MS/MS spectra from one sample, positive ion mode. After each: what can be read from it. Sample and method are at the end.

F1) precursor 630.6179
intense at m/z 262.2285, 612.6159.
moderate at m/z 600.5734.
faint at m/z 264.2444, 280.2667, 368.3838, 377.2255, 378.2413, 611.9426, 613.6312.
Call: Tentative composition C42H80NO2+. A better scan would help confirm this. Retention 24.6 min.

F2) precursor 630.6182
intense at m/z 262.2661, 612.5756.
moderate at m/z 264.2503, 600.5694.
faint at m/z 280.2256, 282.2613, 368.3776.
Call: The ion is C42H80NO2+. A better scan would help confirm this. Much of the strong signal is not assigned to this ion. Retention 24.4 min.

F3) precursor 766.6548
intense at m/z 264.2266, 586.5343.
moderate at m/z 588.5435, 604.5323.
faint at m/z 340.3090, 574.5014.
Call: Probably HexCer 40:1;O2, C46H89NO8, as [M+H-H2O]+. A better scan would help confirm this. (p = 0.74). Retention 23.4 min.

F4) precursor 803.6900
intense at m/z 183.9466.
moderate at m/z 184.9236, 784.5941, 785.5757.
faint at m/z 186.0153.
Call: Tentative composition C46H94N2O6P+. The selected precursor is its M+2 isotope peak. Retention 24.1 min.

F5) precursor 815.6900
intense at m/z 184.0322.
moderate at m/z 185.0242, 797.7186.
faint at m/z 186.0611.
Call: Tentatively the lipid SM 42:2;O2 (C47H93N2O6P, [M+H]+). The selected precursor is its M+2 isotope peak. (p = 0.54). Retention 23.4 min.

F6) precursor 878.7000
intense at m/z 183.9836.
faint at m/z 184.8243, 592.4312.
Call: Tentative composition C52H97NO7P+. Much of the strong signal is not assigned to this ion. Retention 23.9 min.

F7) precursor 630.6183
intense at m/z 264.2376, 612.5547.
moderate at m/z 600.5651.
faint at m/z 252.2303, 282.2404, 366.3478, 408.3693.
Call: Tentative composition C42H80NO2+. A better scan would help confirm this. Much of the strong signal is not assigned to this ion. Retention 24.3 min.

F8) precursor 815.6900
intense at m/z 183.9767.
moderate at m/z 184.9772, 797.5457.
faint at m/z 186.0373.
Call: Tentative composition C47H94N2O6P+. The selected precursor is its M+2 isotope peak. Retention 23.3 min.

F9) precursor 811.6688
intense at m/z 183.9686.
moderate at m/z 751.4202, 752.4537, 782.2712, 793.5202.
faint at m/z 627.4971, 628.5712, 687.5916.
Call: Tentative composition C47H92N2O6P+. A better scan would help confirm this. Retention 22.7 min.

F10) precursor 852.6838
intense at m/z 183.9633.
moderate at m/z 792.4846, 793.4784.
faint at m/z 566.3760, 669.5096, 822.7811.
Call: Tentatively the lipid PC O-42:4 (C50H94NO7P, [M+H]+). (p = 0.56). Retention 24.2 min.

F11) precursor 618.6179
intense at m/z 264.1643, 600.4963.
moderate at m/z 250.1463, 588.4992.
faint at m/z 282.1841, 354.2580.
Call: The ion is C41H80NO2+. A better scan would help confirm this. Much of the strong signal is not assigned to this ion. Retention 24.9 min.

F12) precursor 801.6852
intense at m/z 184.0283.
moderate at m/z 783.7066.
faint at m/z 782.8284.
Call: Tentative composition C46H94N2O6P+. A better scan would help confirm this. (p = 0.70). Retention 24.5 min.

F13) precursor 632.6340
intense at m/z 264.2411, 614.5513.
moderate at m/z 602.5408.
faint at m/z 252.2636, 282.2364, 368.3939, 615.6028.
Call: The ion is C42H82NO2+. A better scan would help confirm this. Much of the strong signal is not assigned to this ion. Retention 25.4 min.

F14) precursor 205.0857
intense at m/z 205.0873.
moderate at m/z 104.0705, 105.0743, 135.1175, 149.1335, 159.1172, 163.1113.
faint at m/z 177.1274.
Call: Tentative composition C12H13O3+. A better scan would help confirm this. Retention 25.4 min.

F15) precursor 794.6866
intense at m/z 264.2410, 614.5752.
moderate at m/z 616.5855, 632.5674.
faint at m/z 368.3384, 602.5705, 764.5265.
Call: The ion is C48H92NO7+. A better scan would help confirm this. Retention 24.3 min.

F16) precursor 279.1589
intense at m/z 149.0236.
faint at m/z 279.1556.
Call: Ion C16H23O4+, likely [M+H]+ of C16H22O4; structure open. Likely class: Benzene and substituted derivatives. (p = 0.90). Retention 25.3 min.
Ranked candidates for C16H22O4 [M+H]+: Dibutyl phthalate, CCCCOC(=O)c1ccccc1C(=O)OCCCC: 0.30; Octyl hydrogen phthalate, CCCCCCCCOC(=O)c1ccccc1C(=O)O: 0.08; Diisobutyl phthalate, CC(C)COC(=O)c1ccccc1C(=O)OCC(C)C: 0.07; other: 0.55

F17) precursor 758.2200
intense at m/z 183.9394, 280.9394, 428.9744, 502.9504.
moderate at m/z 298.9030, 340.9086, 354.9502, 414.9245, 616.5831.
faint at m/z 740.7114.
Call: Likely siloxane background ion. A better scan would help confirm this. (p = 0.93). Retention 22.6 min.

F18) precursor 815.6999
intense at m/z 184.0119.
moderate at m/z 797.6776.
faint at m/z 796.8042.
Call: Tentative composition C47H96N2O6P+. A better scan would help confirm this. Retention 25.3 min.

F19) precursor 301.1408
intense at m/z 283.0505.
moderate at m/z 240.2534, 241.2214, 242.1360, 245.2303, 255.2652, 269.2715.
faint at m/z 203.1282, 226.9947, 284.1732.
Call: Tentative composition C16H22NaO4+. A better scan would help confirm this. Much of the strong signal is not assigned to this ion. Retention 25.6 min.

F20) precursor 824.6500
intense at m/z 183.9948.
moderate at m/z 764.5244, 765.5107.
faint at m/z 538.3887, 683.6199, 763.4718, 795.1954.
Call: Ion C48H91NO7P+, likely [M+H]+ of C48H90NO7P; structure open. A better scan would help confirm this. (p = 0.75). Retention 23.0 min.

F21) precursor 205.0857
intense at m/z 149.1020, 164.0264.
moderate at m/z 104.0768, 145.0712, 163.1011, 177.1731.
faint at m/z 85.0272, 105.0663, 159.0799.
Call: Tentative composition C12H13O3+. A better scan would help confirm this. Much of the strong signal is not assigned to this ion. Retention 25.5 min.

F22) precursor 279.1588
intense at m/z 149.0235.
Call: Ion C16H23O4+, likely [M+H]+ of C16H22O4; structure open. Likely class: Benzene and substituted derivatives. (p = 0.80). Retention 24.6 min.
Ranked candidates for C16H22O4 [M+H]+: Dibutyl phthalate, CCCCOC(=O)c1ccccc1C(=O)OCCCC: 0.27; Diisobutyl phthalate, CC(C)COC(=O)c1ccccc1C(=O)OCC(C)C: 0.07; Octyl hydrogen phthalate, CCCCCCCCOC(=O)c1ccccc1C(=O)O: 0.06; other: 0.60

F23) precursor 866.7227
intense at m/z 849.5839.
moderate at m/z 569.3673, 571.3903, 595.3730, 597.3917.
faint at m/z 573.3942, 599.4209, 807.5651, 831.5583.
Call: The ion is C55H96NO6+. A better scan would help confirm this. Much of the strong signal is not assigned to this ion. Retention 25.7 min.

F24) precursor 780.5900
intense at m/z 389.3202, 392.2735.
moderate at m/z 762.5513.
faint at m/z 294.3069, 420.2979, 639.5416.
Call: Tentative composition C45H83NO7P+. A better scan would help confirm this. Retention 22.8 min.

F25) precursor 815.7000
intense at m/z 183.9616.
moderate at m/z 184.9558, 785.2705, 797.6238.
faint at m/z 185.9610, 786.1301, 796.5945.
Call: Tentative composition C47H96N2O6P+. Much of the strong signal is not assigned to this ion. Retention 23.9 min.

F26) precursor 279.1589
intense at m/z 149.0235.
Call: Ion C16H23O4+, likely [M+H]+ of C16H22O4; structure open. Likely class: Benzene and substituted derivatives. (p = 0.98). Retention 23.9 min.
Ranked candidates for C16H22O4 [M+H]+: Dibutyl phthalate, CCCCOC(=O)c1ccccc1C(=O)OCCCC: 0.30; Diisobutyl phthalate, CC(C)COC(=O)c1ccccc1C(=O)OCC(C)C: 0.11; MEHP, CCCCC(CC)COC(=O)c1ccccc1C(=O)O: 0.07; Octyl hydrogen phthalate, CCCCCCCCOC(=O)c1ccccc1C(=O)O: 0.05; other: 0.47

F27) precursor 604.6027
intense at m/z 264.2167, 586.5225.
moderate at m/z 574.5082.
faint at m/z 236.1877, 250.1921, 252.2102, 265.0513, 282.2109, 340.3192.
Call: The ion is C40H78NO2+. A better scan would help confirm this. Much of the strong signal is not assigned to this ion. Retention 24.4 min.

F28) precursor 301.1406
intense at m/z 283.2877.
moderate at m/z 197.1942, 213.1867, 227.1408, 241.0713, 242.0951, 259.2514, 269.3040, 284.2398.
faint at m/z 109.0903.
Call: Mass differences fit C2H2O3 to 227.1408. The ion is C16H22NaO4+. Another ion of the same compound would help confirm this. Much of the strong signal is not assigned to this ion. Retention 25.0 min.

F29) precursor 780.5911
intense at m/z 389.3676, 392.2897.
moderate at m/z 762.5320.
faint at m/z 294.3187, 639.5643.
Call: Tentative composition C45H83NO7P+. A better scan would help confirm this. Retention 22.7 min.

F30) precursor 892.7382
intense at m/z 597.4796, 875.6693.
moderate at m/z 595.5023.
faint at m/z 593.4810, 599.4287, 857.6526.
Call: The ion is C57H98NO6+. Much of the strong signal is not assigned to this ion. Retention 25.8 min.

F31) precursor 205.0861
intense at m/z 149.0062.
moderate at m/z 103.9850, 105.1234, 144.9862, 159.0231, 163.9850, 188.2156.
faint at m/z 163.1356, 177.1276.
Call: Tentative composition C12H13O3+. A better scan would help confirm this. Much of the strong signal is not assigned to this ion. Retention 25.6 min.

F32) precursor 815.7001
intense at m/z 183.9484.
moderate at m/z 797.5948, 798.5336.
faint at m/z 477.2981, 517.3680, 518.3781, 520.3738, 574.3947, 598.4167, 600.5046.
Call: Tentative composition C47H96N2O6P+. Much of the strong signal is not assigned to this ion. Retention 25.7 min.

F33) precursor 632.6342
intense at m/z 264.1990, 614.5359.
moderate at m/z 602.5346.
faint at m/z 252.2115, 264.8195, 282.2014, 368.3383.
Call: The ion is C42H82NO2+. A better scan would help confirm this. Much of the strong signal is not assigned to this ion. Retention 25.1 min.

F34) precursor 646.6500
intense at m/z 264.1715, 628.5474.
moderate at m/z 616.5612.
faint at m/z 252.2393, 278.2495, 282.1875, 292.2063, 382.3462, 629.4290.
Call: The ion is C43H84NO2+. A better scan would help confirm this. Much of the strong signal is not assigned to this ion. Retention 25.6 min.

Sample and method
Organism or sample type: Homo sapiens
MS platform: LTQ Velos ETD
Clinical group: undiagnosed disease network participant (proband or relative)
Material: blood plasma
Method: LC-MS/MS lipidomics, positive mode
Data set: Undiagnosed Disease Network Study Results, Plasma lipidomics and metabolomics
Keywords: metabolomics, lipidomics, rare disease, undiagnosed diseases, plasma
